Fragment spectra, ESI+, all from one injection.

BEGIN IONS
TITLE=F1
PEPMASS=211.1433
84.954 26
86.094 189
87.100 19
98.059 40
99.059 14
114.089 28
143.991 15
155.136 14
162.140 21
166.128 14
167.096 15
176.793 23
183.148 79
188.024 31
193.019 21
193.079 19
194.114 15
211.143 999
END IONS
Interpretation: Best ion formula, uncertain: C11H19N2O2+. Elutes at 4.2 min.
Fragment ions: m/z 86.094 C5H12N+ | m/z 98.059 C5H8NO+ | m/z 114.089 C6H12NO+ | m/z 183.148 C10H19N2O+ | m/z 194.114 C11H16NO2+ | m/z 211.143 C11H19N2O2+ precursor

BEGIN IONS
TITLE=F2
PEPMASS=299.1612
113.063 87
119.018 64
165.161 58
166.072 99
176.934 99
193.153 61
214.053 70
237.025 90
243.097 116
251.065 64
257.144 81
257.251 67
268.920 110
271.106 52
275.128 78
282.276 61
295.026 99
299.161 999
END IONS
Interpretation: Best ion formula, uncertain: C17H24NaO3+. This ion alone may not settle the call. Elutes at 4.6 min.

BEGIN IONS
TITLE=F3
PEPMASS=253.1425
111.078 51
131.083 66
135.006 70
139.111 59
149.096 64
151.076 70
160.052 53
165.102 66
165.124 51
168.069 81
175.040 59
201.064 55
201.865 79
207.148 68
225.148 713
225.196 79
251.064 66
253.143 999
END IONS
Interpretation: Likely formula C14H20O4 ([M+H]+, ion C14H21O4+). This scan alone may not settle the call. Elutes at 3.9 min.
Fragment ions: m/z 139.111 C9H15O+ | m/z 149.096 C10H13O+ | m/z 151.076 C9H11O2+ | m/z 225.148 C13H21O3+ | m/z 253.143 C14H21O4+ precursor

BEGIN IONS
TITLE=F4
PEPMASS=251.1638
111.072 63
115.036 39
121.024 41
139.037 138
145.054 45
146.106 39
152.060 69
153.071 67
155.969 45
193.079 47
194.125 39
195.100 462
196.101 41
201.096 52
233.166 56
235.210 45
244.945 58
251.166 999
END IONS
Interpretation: Neutral losses: C4H8 to 195.100. Formula candidates: C15H23O3+ 0.12. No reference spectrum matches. Elutes at 4.1 min.

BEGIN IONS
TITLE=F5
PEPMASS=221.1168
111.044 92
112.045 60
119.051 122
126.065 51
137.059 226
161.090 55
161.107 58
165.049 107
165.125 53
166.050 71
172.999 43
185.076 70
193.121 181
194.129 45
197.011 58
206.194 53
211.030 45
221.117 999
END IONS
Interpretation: Best ion formula, uncertain: C13H17O3+. Elutes at 4.5 min.

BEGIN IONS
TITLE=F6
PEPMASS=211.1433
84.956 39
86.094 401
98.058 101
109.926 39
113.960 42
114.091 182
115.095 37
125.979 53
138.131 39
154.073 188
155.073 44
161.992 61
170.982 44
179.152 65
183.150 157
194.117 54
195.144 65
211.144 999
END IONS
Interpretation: Tentatively Cyclo(proline-leucine), CC(C)CC1NC(=O)C2CCCN2C1=O or a related isomer (C11H18N2O2, [M+H]+). Class: Carboxylic acids and derivatives. Elutes at 3.9 min.
Fragment ions: m/z 86.094 C5H12N+ | m/z 114.091 C6H12NO+ | m/z 183.150 C10H19N2O+ | m/z 194.117 C11H16NO2+ | m/z 211.144 C11H19N2O2+ precursor
Chance of each structure for C11H18N2O2 [M+H]+: 58% Cyclo(proline-leucine), CC(C)CC1NC(=O)C2CCCN2C1=O | 42% none of these

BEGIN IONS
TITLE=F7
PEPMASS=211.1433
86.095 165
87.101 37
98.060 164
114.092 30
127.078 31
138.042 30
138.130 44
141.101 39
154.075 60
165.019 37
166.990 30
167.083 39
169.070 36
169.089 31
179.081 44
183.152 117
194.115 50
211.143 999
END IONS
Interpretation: Tentatively Cyclo(proline-leucine), CC(C)CC1NC(=O)C2CCCN2C1=O or a related isomer (C11H18N2O2, [M+H]+). Elutes at 4.4 min.

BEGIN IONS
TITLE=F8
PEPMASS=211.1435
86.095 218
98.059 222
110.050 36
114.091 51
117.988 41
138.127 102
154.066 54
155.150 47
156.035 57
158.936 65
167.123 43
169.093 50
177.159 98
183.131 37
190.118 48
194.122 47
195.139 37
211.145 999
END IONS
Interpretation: Best ion formula, uncertain: C11H19N2O2+. Elutes at 4.2 min.

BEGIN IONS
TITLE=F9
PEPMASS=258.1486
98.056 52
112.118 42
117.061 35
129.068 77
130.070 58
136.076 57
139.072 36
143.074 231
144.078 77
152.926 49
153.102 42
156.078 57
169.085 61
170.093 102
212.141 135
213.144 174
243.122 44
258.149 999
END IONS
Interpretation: Likely formula C16H19NO2 ([M+H]+, ion C16H20NO2+). Elutes at 4.3 min.

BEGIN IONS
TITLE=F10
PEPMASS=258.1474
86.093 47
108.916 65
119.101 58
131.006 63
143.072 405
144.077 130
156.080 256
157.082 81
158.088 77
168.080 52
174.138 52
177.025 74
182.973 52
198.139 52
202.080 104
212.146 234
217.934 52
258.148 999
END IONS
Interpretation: Best ion formula, uncertain: C16H20NO2+. Elutes at 4.2 min.

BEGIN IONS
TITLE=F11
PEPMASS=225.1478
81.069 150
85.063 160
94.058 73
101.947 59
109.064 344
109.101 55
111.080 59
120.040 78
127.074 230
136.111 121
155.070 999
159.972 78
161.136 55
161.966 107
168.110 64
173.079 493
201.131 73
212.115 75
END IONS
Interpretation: Best ion formula, uncertain: C13H21O3+. Elutes at 4.3 min.
Fragment ions: m/z 81.069 C6H9+ | m/z 85.063 C5H9O+ | m/z 109.064 C7H9O+ | m/z 109.101 C8H13+ | m/z 111.080 C7H11O+ | m/z 127.074 C7H11O2+ | m/z 155.070 C8H11O3+
Chance of each structure for C13H20O3 [M+H]+: 10% 6,6-dimethyl-5-pentoxycyclohex-4-ene-1,3-dione, CCCCCOC1=CC(=O)CC(=O)C1(C)C | 90% none of these

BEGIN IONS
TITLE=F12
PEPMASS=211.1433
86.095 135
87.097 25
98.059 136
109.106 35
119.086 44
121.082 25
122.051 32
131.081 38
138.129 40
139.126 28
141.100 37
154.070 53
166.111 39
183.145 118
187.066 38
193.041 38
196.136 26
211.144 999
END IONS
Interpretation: Best ion formula, uncertain: C11H19N2O2+. Elutes at 4.4 min.

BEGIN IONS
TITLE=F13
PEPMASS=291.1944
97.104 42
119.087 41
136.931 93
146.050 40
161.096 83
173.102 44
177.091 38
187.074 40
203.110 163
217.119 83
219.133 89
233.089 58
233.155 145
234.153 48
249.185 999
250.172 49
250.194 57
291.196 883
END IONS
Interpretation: Best ion formula, uncertain: C18H27O3+. This scan alone may not settle the call. Elutes at 4.5 min.
Fragment ions: m/z 161.096 C11H13O+ | m/z 233.155 C15H21O2+ | m/z 249.185 C16H25O2+ | m/z 291.196 C18H27O3+ precursor
Chance of each structure for C18H26O3 [M+H]+: 31% Octinoxate, CCCCC(CC)COC(=O)C=Cc1ccc(OC)cc1 | 69% none of these

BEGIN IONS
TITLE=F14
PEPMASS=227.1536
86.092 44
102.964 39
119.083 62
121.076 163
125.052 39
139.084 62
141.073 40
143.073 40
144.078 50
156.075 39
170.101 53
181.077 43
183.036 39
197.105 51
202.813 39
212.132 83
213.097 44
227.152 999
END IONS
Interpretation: Best ion formula, uncertain: C15H19N2+. Elutes at 3.9 min.

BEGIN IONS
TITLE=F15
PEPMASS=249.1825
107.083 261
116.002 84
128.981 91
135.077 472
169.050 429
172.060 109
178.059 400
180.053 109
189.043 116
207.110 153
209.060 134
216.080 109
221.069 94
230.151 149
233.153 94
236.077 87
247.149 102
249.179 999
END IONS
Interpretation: The ion is C14H26NaO2+. This ion alone may not settle the call. Much of the strong signal is not assigned to this ion. Elutes at 4.1 min.

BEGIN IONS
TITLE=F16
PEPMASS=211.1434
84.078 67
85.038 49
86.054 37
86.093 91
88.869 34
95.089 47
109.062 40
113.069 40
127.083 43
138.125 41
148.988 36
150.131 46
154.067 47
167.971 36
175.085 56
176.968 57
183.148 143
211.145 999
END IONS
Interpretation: The ion is C11H19N2O2+. This scan alone may not settle the call. Elutes at 4.1 min.

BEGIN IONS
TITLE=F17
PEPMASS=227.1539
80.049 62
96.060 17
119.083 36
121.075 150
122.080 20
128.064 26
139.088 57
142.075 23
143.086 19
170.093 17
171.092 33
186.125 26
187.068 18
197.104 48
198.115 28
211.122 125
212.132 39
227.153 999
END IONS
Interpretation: Likely formula C15H18N2 ([M+H]+, ion C15H19N2+). Elutes at 3.9 min.
Fragment ions: m/z 80.049 C5H6N+ | m/z 121.075 C7H9N2+ | m/z 143.086 C11H11+ | m/z 171.092 C11H11N2+ | m/z 186.125 C13H16N+ | m/z 211.122 C14H15N2+ | m/z 227.153 C15H19N2+ precursor

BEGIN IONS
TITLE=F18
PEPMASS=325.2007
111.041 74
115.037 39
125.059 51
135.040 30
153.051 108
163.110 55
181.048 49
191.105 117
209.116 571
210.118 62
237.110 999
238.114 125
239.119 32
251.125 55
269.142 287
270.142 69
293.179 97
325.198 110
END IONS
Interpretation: Likely formula C18H28O5 ([M+H]+, ion C18H29O5+). Elutes at 4.5 min.
Fragment ions: m/z 125.059 C7H9O2+ | m/z 163.110 C11H15O+ | m/z 181.048 C9H9O4+ | m/z 191.105 C12H15O2+ | m/z 209.116 C12H17O3+ | m/z 237.110 C13H17O4+ | m/z 251.125 C14H19O4+ | m/z 325.198 C18H29O5+ precursor

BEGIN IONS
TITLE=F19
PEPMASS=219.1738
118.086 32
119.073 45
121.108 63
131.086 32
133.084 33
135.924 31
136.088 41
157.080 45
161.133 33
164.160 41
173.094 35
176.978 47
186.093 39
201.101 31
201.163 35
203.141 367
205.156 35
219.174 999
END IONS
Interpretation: Best ion formula, uncertain: C15H23O+. Elutes at 4.1 min.
Fragment ions: m/z 131.086 C10H11+ | m/z 161.133 C12H17+ | m/z 201.163 C15H21+ | m/z 203.141 C14H19O+ | m/z 205.156 C14H21O+ | m/z 219.174 C15H23O+ precursor

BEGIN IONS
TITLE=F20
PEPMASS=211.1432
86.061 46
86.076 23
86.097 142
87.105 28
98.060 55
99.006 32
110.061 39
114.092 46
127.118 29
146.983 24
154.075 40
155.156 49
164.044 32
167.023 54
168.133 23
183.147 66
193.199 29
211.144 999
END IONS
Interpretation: Tentatively Cyclo(proline-leucine), CC(C)CC1NC(=O)C2CCCN2C1=O or a related isomer (C11H18N2O2, [M+H]+). Elutes at 4.2 min.

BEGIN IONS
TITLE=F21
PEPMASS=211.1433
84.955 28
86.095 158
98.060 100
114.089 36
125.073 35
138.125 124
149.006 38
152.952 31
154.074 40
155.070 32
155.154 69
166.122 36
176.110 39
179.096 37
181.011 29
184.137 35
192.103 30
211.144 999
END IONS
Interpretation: Tentatively Cyclo(proline-leucine), CC(C)CC1NC(=O)C2CCCN2C1=O or a related isomer (C11H18N2O2, [M+H]+). Elutes at 4.1 min.

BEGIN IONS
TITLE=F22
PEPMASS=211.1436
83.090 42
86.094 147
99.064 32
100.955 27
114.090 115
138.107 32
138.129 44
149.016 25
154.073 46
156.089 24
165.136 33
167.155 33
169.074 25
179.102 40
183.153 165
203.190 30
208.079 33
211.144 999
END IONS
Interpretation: Best ion formula, uncertain: C11H19N2O2+. Elutes at 4.5 min.

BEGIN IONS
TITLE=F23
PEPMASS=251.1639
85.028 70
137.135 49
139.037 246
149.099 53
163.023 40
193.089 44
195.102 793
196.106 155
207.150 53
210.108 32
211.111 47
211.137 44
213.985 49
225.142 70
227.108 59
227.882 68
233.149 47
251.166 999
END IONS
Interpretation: Formula candidates: C15H23O3+ 0.68. If right, neutral C15H22O3, [M+H]+. Under C15H23O3+: fragments: 195.102 C11H15O3+, 139.037 C7H7O3+, 85.028 C4H5O2+. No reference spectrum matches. Elutes at 4.1 min.

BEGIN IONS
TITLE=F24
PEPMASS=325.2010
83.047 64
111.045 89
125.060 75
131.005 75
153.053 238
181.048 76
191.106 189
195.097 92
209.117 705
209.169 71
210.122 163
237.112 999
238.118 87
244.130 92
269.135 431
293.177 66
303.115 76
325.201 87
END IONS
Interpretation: Likely formula C18H28O5 ([M+H]+, ion C18H29O5+). This scan alone may not settle the call. Elutes at 4.5 min.
Fragment ions: m/z 83.047 C5H7O+ | m/z 111.045 C6H7O2+ | m/z 125.060 C7H9O2+ | m/z 153.053 C8H9O3+ | m/z 181.048 C9H9O4+ | m/z 191.106 C12H15O2+ | m/z 209.117 C12H17O3+ | m/z 237.112 C13H17O4+ | m/z 269.135 C14H21O5+ | m/z 325.201 C18H29O5+ precursor

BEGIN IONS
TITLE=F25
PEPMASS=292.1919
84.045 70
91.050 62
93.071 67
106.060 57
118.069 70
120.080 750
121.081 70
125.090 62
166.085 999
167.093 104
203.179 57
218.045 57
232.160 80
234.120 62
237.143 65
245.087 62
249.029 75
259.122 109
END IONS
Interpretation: [M+H]+ of C17H25NO3; probably Phe-C8:0, CCCCCCCC(=O)NC(Cc1ccccc1)C(=O)O or a near isomer. Elutes at 3.9 min.
Fragment ions: m/z 84.045 C4H6NO+ | m/z 93.071 C7H9+ | m/z 120.080 C8H10N+ | m/z 166.085 C9H12NO2+ | m/z 203.179 C15H23+
Chance of each structure for C17H25NO3 [M+H]+: 43% Phe-C8:0, CCCCCCCC(=O)NC(Cc1ccccc1)C(=O)O | 57% none of these

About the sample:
Source given for the study: Escherichia coli
Acquired on: maXis 4G
Preparation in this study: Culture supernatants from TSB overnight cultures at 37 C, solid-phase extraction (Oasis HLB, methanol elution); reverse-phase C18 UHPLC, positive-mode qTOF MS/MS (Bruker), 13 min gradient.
Extract: solid-phase extraction, methanol eluate
Medium: tryptic soy broth
Material: culture supernatant
Study: AMG Bloom Attack
